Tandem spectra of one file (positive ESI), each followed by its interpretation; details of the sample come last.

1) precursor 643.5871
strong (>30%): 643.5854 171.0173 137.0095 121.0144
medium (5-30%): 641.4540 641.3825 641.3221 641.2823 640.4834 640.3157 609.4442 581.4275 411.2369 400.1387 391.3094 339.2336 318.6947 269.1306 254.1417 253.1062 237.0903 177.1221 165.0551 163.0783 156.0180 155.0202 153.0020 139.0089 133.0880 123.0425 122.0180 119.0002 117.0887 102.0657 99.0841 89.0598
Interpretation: No formula scored well. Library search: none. Elutes at 698 s.

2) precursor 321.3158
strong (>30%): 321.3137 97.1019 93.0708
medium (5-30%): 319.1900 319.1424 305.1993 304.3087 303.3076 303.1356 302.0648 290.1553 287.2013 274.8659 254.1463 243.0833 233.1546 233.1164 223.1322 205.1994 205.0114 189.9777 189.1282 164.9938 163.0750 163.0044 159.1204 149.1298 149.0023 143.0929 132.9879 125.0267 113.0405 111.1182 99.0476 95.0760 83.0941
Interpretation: Precursor loses H2O to 303.3076. No formula scored well. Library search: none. Elutes at 709 s.

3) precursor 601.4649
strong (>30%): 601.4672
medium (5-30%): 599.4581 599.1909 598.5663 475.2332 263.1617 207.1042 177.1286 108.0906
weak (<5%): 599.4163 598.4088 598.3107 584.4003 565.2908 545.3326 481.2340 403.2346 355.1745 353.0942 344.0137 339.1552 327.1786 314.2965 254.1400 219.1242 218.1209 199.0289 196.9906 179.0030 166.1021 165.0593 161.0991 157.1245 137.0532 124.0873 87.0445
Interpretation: No formula scored well. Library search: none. Elutes at 713 s.

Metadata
Instrument: maXis 4G
Sample: run type: blank
Project: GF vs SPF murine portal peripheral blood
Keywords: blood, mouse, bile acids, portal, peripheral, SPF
